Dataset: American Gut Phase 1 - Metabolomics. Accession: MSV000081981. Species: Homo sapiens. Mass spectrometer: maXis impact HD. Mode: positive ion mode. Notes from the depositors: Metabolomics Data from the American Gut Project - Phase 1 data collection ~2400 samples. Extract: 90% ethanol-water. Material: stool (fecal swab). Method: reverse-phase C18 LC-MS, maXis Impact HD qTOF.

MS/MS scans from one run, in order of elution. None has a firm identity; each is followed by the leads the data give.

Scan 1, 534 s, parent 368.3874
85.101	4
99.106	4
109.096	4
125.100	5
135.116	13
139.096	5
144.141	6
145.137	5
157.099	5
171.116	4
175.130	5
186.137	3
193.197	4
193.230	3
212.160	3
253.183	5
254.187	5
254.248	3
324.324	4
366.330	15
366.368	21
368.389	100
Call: Ion formula probably C24H50NO+.

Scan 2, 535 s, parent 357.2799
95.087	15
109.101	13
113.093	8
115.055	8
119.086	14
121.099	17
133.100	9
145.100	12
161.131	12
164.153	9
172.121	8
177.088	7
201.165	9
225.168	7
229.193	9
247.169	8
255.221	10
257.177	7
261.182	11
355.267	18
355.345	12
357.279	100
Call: Ion formula C24H37O2+; adduct and structure open. A better scan would help confirm this.

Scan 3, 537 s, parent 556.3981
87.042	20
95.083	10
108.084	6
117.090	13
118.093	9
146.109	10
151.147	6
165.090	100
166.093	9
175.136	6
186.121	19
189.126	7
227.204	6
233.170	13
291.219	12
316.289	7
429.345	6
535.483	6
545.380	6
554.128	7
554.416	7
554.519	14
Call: Ion formula probably C34H54NO5+. Estimated probability 0.65.
Possible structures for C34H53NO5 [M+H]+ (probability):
COc1ccc(CCNC(=O)CCC(C)C2CCC3C4C(O)CC5CC(O)CCC5(C)C4CCC23C)cc1OC: 0.21
COc1ccc(CCNC(=O)CCC(C)C2CCC3C4CCC5CC(O)CCC5(C)C4CC(O)C23C)cc1OC: 0.20
other: 0.59

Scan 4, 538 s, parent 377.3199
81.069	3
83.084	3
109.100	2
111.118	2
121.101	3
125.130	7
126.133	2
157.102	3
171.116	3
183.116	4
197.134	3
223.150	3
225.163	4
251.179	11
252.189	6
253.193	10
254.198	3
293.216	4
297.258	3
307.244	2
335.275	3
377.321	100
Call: Ion formula probably C28H41+.

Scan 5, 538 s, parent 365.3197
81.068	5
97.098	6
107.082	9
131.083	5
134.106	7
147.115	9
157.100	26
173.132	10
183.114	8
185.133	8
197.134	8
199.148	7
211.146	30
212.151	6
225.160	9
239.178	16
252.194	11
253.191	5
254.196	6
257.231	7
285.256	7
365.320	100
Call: Ion formula probably C27H41+.

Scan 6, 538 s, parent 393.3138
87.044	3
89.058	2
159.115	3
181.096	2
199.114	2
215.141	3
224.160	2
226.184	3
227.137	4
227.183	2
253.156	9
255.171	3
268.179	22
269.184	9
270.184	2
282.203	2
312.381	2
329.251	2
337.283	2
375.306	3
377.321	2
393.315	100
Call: Ion formula probably C28H41O+. Estimated probability 0.61.
Possible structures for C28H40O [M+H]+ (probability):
C=C1CCC(O)CC1=CC=C1C=CCC2(C)C1CCC2C(C)C=CC(=C)C(C)C: 0.05
CC(C)C(C)C=CC(C)C1CCC2C3=CC=C4C=C(O)CCC4(C)C3=CCC21C: 0.04
C=C(C=CC(C)C1CCC2C3=CC=C4CCCCC4(C)C3CCC21C)C(C)C=O: 0.04
other: 0.87

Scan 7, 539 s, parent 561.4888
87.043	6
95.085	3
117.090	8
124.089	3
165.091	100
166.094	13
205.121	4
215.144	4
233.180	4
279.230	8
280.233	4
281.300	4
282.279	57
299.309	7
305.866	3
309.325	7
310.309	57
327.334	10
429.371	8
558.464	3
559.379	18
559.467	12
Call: Ion formula probably C36H65O4+. A better scan would help confirm this.

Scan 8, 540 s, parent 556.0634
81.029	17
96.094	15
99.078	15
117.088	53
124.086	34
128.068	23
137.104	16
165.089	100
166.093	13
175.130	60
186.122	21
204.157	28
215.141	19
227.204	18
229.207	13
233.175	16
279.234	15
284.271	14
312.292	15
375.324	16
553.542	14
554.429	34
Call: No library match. No formula scored well.

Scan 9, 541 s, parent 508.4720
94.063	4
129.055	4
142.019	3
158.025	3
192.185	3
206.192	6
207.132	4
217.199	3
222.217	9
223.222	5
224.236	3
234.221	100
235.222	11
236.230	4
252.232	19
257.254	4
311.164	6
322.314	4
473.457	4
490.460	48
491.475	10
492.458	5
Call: Probably Cer 32:2;O2, C32H61NO3, as [M+H]+. Estimated probability 0.75.

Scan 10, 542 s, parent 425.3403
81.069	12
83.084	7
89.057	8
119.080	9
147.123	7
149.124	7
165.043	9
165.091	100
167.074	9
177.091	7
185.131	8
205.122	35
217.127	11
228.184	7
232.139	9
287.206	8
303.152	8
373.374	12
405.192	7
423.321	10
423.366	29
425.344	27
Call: C29H45O2+; most likely C29H44O2 as [M+H]+. No structure assigned. Likely class: Prenol lipids. Estimated probability 0.86.
Possible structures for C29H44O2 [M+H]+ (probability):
alpha-Tocotrienol, CC(C)=CCCC(C)=CCCC(C)=CCCC1(C)CCc2c(C)c(O)c(C)c(C)c2O1: 0.47
C=C(C)CCCC(C)=CCCC(C)=CCCC1(C)CCc2c(C)c(O)c(C)c(C)c2O1: 0.07
CCc1c(O)cc(C)c2c1CCC(C)(CCC=C(C)CCC=C(C)CCC=C(C)C)O2: 0.04
CC(C)=CCCC(C)=CCCC(C)=CCCC(C)=CCc1c(C)c(O)c(C)c(C)c1O: 0.04
other: 0.38

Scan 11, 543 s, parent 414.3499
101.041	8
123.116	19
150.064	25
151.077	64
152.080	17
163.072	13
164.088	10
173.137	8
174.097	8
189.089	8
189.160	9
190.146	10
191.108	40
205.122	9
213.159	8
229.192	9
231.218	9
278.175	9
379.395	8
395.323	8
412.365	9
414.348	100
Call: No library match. No formula scored well. By mass alone: 123.116 C9H15+.

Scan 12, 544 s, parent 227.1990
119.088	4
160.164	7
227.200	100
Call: Ion formula probably C14H27O2+. A better scan would help confirm this.

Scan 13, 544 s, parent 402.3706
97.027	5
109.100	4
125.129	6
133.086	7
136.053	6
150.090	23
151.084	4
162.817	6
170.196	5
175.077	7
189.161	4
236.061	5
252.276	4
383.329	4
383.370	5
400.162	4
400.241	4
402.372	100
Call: Ion formula probably C27H48NO+. A better scan would help confirm this.

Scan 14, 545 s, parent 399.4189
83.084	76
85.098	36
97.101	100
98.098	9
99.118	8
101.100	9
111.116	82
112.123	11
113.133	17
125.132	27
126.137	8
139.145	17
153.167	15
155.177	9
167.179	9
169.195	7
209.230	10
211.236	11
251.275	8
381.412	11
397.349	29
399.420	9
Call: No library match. Formula candidates: C26H55O2+ 0.80. If right, neutral C26H54O2, [M+H]+. By mass alone: 167.179 C12H23+, 125.132 C9H17+, 111.116 C8H15+, 97.101 C7H13+, 83.084 C6H11+.

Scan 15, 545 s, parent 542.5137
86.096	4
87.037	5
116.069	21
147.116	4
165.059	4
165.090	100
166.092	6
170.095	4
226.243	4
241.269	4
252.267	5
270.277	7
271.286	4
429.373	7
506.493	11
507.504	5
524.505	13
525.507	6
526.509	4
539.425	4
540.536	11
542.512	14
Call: Ion formula probably C33H68NO4+. Estimated probability 0.89.
